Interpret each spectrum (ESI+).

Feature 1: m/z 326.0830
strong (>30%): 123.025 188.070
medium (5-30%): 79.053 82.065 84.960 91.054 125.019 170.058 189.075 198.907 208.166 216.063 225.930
Fragments with one fitting formula: 91.054 C7H7+, 82.065 C5H8N+, 79.053 C6H7+. Eluted at 263 s.

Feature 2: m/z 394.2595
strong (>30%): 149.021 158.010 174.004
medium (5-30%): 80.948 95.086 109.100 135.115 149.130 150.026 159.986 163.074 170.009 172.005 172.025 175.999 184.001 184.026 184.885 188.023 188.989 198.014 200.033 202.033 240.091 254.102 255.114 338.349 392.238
Fragments with one fitting formula: 135.115 C10H15+, 109.100 C8H13+. Eluted at 553 s.

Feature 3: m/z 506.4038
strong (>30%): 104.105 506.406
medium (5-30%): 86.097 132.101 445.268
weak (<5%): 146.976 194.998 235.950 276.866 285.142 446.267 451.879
Ranked ion formulas (unconfirmed): C27H56NO7+ (score 0.37, explains 44%). Fragments with one fitting formula: 104.105 C5H14NO+. Commonly read as 104.105 (choline), though other structures fit. Eluted at 398 s.

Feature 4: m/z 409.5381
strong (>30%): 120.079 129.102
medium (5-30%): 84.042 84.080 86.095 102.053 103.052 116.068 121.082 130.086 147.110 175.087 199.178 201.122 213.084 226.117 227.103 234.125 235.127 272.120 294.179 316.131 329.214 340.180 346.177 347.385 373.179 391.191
Fragments with one fitting formula: 129.102 C6H13N2O+, 103.052 C8H7+, 86.095 C5H12N+, 84.080 C5H10N+. Commonly read as 86.095 (leucine or isoleucine immonium), 84.080 (lysine or pipecolate immonium), though other structures fit. Eluted at 176 s.

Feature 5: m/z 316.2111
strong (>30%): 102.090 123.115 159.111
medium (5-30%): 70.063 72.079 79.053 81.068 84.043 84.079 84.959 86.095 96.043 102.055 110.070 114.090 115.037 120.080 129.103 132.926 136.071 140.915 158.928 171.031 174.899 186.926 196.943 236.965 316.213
Ion formula probably C16H30NO5+. This spectrum alone may not be enough to confirm it. Eluted at 144 s.
Peaks:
- 79.053: C6H7+
- 81.068: C6H9+
- 84.043: C4H6NO+
- 86.095: C5H12N+
- 96.043: C5H6NO+
- 102.090: C5H12NO+
- 114.090: C6H12NO+
- 120.080: C8H10N+
- 123.115: C9H15+
- 316.213: C16H30NO5+ precursor

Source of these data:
Organism: Homo sapiens
Mass spectrometer: maXis
Preparation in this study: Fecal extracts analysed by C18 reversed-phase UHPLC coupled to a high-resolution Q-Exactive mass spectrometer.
Clinical group: Crohn's disease
Material: feces
Study: IBD Severity Part 2 Human Samples
